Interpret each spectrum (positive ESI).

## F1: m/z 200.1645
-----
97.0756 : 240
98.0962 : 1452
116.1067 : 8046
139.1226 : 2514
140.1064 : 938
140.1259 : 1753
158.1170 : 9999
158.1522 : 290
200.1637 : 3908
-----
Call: Ion C11H22NO2+, likely [M+H]+ of C11H21NO2; structure open. (p = 0.74). RT = 34.3 min.
Fragment ions: 98.0962: C6H12N+ (C5H10O2 lost) | 116.1067: C6H14NO+ (C5H8O lost) | 140.1064: C8H14NO+ (C3H8O lost) | 158.1170: C8H16NO2+ (C3H6 lost) | 200.1637: C11H22NO2+ (precursor)

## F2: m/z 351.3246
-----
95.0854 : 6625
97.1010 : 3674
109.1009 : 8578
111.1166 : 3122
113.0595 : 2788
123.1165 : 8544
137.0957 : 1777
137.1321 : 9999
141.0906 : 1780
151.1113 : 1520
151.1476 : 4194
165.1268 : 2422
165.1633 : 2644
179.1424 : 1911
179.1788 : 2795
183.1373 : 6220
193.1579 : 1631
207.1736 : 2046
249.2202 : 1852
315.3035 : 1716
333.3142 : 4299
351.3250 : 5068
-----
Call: The ion is C23H43O2+. A better scan would help confirm this. (p = 0.96). RT = 34.5 min.
Fragment ions: 95.0854: C7H11+ | 97.1010: C7H13+ | 109.1009: C8H13+ | 111.1166: C8H15+ | 113.0595: C6H9O2+ | 123.1165: C9H15+ | 137.0957: C9H13O+ | 137.1321: C10H17+ | 141.0906: C8H13O2+ | 151.1113: C10H15O+ | 151.1476: C11H19+ | 165.1268: C11H17O+ (C12H26O lost) | 165.1633: C12H21+ (C11H22O2 lost) | 179.1424: C12H19O+ (C11H24O lost) | 179.1788: C13H23+ (C10H20O2 lost) | 183.1373: C11H19O2+ (C12H24 lost) | 193.1579: C13H21O+ (C10H22O lost) | 207.1736: C14H23O+ (C9H20O lost) | 249.2202: C17H29O+ (C6H14O lost) | 315.3035: C23H39+ (2 H2O lost) | 333.3142: C23H41O+ (H2O lost) | 351.3250: C23H43O2+ (precursor)

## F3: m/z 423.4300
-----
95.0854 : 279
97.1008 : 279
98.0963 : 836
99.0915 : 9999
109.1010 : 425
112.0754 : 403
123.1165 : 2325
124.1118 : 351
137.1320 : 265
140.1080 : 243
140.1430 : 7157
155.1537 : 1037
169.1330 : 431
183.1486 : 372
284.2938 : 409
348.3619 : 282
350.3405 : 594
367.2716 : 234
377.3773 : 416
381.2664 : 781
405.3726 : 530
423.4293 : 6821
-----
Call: Ion C27H55N2O+, likely [M+H]+ of C27H54N2O; structure open. (p = 0.82). RT = 34.7 min.
Fragment ions: 98.0963: C6H12N+ | 99.0915: C5H11N2+ | 109.1010: C8H13+ | 112.0754: C6H10NO+ | 123.1165: C9H15+ | 140.1430: C9H18N+ | 155.1537: C9H19N2+ | 169.1330: C9H17N2O+ | 284.2938: C18H38NO+ (C9H17N lost) | 350.3405: C23H44NO+ (C4H11N lost) | 377.3773: C26H49O+ (CH6N2 lost) | 423.4293: C27H55N2O+ (precursor)
Possible structures for C27H54N2O [M+H]+ (probability): N-(2,2,6,6-tetramethylpiperidin-4-yl)octadecanamide, CCCCCCCCCCCCCCCCCC(=O)NC1CC(C)(C)NC(C)(C)C1 46% | not listed 54%

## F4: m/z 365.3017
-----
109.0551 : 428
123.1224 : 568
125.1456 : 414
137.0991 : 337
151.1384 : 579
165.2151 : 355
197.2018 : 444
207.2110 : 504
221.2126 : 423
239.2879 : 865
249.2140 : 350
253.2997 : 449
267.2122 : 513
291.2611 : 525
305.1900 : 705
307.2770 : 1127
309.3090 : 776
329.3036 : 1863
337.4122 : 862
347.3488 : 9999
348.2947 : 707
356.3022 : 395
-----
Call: Best ion formula, uncertain: C23H41O3+. A better scan would help confirm this. RT = 34.4 min

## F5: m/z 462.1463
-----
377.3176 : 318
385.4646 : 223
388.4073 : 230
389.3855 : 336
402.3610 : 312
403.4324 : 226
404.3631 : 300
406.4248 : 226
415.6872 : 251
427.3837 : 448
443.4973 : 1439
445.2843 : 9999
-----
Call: Best ion formula, uncertain: C22H30ClNNaO4S+. A better scan would help confirm this. Much of the strong signal is not assigned to this ion. RT = 34.3 min

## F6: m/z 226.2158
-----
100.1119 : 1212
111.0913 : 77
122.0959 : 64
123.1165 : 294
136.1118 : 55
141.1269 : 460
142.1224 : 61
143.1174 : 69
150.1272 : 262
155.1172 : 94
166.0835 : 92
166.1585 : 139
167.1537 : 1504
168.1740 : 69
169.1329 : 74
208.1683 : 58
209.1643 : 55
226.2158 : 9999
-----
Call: Best ion formula, uncertain: C14H28NO+. This spectrum alone may not be enough to confirm it. (p = 0.69). RT = 34.4 min.
Fragment ions: 100.1119: C6H14N+ (C8H14O lost) | 122.0959: C8H12N+ (C6H16O lost) | 123.1165: C9H15+ (C5H13NO lost) | 141.1269: C9H17O+ (C5H11N lost) | 142.1224: C8H16NO+ (C6H12 lost) | 166.1585: C11H20N+ (C3H8O lost) | 168.1740: C11H22N+ (C3H6O lost) | 226.2158: C14H28NO+ (precursor)

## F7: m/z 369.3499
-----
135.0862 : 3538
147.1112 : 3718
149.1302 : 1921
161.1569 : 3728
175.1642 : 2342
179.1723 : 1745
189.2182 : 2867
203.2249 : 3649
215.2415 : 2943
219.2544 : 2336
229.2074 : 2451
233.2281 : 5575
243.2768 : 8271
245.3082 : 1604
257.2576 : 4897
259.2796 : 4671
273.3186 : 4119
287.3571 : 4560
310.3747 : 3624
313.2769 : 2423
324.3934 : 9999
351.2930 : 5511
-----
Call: The ion is C27H45+. A better scan would help confirm this. Much of the strong signal is not assigned to this ion. RT = 34.6 min

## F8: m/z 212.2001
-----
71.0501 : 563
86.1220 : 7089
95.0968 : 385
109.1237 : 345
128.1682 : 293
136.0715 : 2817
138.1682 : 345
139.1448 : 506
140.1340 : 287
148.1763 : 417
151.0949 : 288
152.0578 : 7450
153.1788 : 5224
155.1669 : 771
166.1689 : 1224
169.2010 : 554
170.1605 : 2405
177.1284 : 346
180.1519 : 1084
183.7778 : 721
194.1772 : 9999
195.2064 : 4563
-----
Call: Best ion formula, uncertain: C13H26NO+. Much of the strong signal is not assigned to this ion. RT = 34.5 min

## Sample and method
Source: Homo sapiens
Instrument: LTQ Orbitrap Velos
Treatment: icMERS-CoV infection
Material: primary lung fibroblasts
Method: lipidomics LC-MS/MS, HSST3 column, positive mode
Time: 36 h
Study: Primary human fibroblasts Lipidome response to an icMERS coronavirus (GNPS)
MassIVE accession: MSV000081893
